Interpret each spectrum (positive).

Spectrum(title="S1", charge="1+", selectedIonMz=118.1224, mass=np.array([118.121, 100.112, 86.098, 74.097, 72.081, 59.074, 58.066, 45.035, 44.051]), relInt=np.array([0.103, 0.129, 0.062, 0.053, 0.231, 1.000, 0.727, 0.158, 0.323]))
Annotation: Likely N,N-Diethylethanolamine, CCN(CC)CCO (C6H15NO, [M+H]+). Likely class: Organonitrogen compounds. It comes off at 33.8 min.
Peaks: 44.051 C2H6N+ (loss of C4H10O); 45.035 C2H5O+ (loss of C4H11N); 58.066 C3H8N+ (loss of C3H8O); 72.081 C4H10N+ (loss of C2H6O); 74.097 C4H12N+ (loss of C2H4O); 86.098 C5H12N+ (loss of CH4O); 100.112 C6H14N+ (loss of H2O); 118.121 C6H16NO+ precursor
Candidates for C6H15NO [M+H]+, with the chance of each: N,N-Diethylethanolamine, CCN(CC)CCO, p=80%; something else, p=20%

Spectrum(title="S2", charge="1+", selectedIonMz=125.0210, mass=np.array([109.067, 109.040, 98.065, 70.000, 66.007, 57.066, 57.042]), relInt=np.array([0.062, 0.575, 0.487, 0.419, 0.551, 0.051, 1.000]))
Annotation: Ion formula C4H6NaO3+; adduct and structure open. Another ion of the same compound would help confirm this. Much of the strong signal is not assigned to this ion. It comes off at 19.3 min.

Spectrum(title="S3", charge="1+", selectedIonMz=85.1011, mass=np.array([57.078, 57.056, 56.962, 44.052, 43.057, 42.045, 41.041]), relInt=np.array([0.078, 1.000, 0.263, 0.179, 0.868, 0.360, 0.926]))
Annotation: Ion formula C6H13+; adduct and structure open. This scan alone may not settle the call. Much of the strong signal is not assigned to this ion. It comes off at 39.8 min.

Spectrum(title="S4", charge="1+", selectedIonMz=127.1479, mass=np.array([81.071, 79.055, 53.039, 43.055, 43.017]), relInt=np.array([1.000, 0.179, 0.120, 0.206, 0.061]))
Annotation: Ion formula C9H19+; adduct and structure open. Much of the strong signal is not assigned to this ion. It comes off at 33.8 min.

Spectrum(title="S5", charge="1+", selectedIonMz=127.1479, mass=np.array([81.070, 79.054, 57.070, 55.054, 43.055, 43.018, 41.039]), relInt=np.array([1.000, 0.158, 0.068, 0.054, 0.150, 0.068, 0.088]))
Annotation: Ion formula C9H19+; adduct and structure open. Much of the strong signal is not assigned to this ion. It comes off at 108.3 min.

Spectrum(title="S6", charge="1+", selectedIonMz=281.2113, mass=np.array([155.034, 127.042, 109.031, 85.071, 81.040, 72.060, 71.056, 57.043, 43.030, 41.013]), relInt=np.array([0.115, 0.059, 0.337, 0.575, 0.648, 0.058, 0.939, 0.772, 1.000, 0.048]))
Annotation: Best ion formula, uncertain: C17H29O3+. This scan alone may not settle the call. Much of the strong signal is not assigned to this ion. It comes off at 17.8 min.

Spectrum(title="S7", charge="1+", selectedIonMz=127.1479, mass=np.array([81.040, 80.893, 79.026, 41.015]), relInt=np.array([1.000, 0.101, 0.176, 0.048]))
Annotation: Best ion formula, uncertain: C9H19+. Much of the strong signal is not assigned to this ion. It comes off at 17.6 min.

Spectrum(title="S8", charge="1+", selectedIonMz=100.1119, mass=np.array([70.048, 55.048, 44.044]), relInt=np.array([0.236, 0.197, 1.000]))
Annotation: Best ion formula, uncertain: C6H14N+. Much of the strong signal is not assigned to this ion. It comes off at 25.8 min.

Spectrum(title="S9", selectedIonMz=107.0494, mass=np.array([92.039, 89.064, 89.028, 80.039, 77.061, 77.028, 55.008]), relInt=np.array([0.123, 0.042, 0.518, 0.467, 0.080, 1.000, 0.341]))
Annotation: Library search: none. No confident formula. Mass differences fit HCN to 80.039. It comes off at 26.1 min.

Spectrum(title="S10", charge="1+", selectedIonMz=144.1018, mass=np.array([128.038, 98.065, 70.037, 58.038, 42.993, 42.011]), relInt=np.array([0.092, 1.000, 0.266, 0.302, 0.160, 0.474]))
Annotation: Best ion formula, uncertain: C7H14NO2+. Much of the strong signal is not assigned to this ion. It comes off at 17.6 min.

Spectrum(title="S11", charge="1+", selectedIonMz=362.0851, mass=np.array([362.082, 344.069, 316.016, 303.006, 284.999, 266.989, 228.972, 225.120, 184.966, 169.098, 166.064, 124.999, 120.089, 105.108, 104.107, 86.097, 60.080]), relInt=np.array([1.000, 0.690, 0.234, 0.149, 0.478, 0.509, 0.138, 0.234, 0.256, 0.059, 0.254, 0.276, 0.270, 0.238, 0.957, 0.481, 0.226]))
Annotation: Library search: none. Formula candidates: C12H16N3O10+ (score 0.10, explains 84%). By mass alone: 104.107 C5H14NO+, 86.097 C5H12N+, 60.080 C3H10N+. It comes off at 35.7 min.

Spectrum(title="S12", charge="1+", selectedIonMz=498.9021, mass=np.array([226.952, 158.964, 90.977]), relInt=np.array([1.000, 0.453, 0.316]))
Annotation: Likely salt cluster ion: C7H3O10F6Na6+. It comes off at 15.9 min.

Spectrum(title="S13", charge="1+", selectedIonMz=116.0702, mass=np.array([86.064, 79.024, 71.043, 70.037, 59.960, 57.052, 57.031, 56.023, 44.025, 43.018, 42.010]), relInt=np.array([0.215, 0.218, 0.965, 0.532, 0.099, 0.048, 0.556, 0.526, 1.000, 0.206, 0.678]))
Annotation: Best ion formula, uncertain: C5H10NO2+. Much of the strong signal is not assigned to this ion. It comes off at 18.0 min.

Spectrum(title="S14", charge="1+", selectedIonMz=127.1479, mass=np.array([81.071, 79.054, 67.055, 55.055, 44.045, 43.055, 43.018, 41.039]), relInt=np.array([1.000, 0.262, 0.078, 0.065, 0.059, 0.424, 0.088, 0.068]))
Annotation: Ion formula C9H19+; adduct and structure open. Much of the strong signal is not assigned to this ion. It comes off at 24.8 min.

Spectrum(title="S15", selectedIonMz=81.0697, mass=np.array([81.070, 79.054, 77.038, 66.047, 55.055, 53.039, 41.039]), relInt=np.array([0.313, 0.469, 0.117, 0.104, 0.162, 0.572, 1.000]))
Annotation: Best ion formula, uncertain: C6H9+. It comes off at 111.1 min.
Peaks: 41.039 C3H5+ (loss of C3H4); 53.039 C4H5+ (loss of C2H4); 55.055 C4H7+ (loss of C2H2); 81.070 C6H9+ precursor

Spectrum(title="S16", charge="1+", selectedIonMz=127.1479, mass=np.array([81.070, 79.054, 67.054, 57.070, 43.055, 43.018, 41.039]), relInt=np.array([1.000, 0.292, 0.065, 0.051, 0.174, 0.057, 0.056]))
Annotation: Ion formula C9H19+; adduct and structure open. Much of the strong signal is not assigned to this ion. It comes off at 106.4 min.

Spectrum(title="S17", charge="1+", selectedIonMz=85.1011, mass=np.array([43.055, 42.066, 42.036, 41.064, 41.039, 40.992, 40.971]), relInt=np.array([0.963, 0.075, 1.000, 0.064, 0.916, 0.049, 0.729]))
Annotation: Ion formula C6H13+; adduct and structure open. It comes off at 39.9 min.
Peaks: 41.039 C3H5+ (loss of C3H8); 43.055 C3H7+ (loss of C3H6)

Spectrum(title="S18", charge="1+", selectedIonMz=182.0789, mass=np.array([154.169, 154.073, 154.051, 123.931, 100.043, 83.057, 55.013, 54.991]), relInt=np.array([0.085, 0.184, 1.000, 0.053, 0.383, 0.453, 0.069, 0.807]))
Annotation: Best ion formula, uncertain: C7H13NNaO3+. This scan alone may not settle the call. It comes off at 18.0 min.

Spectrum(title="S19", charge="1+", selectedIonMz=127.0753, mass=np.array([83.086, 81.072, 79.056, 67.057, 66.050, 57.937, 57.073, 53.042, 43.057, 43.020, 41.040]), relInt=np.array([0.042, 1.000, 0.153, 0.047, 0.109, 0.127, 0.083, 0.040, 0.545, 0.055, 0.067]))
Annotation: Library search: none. No confident formula. By mass alone: 79.056 C6H7+, 41.040 C3H5+. It comes off at 40.0 min.

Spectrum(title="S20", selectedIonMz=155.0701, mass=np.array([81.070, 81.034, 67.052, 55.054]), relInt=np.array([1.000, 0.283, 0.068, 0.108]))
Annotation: Tentatively Terrein, CCCC1CC(=O)C(=O)C1=O (C8H10O3, [M+H]+). It comes off at 99.4 min.
Peaks: 55.054 C4H7+; 81.034 C5H5O+ (loss of C3H6O2); 81.070 C6H9+ (loss of C2H2O3)
Candidates for C8H10O3 [M+H]+, with the chance of each: Terrein, CCCC1CC(=O)C(=O)C1=O, p=57%; hexahydrophthalic anhydride, O=C1OC(=O)C2CCCCC12, p=5%; something else, p=38%

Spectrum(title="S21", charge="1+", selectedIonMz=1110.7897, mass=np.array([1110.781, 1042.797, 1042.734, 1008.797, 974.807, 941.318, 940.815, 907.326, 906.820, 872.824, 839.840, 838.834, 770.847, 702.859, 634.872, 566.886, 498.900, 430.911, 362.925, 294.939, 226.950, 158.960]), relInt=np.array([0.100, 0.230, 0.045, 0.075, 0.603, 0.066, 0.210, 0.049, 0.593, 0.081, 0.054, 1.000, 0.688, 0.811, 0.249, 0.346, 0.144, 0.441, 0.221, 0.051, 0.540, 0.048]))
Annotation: Likely salt cluster ion: C16H12O28F6Na15+. It comes off at 15.8 min.

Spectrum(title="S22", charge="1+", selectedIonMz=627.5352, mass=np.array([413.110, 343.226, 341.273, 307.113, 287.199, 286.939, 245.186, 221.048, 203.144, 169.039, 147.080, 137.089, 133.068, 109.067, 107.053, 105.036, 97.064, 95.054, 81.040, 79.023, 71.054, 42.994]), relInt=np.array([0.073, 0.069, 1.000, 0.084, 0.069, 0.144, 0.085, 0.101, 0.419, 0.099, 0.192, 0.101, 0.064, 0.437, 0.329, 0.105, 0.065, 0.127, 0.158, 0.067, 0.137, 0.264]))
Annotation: Best ion formula, uncertain: C41H71O4+. It comes off at 17.8 min.

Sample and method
Species: Homo sapiens
Acquired on: 6545 Q-TOF LC/MS
Dose: 10 uL injection
Gradient duration: 120 min
Data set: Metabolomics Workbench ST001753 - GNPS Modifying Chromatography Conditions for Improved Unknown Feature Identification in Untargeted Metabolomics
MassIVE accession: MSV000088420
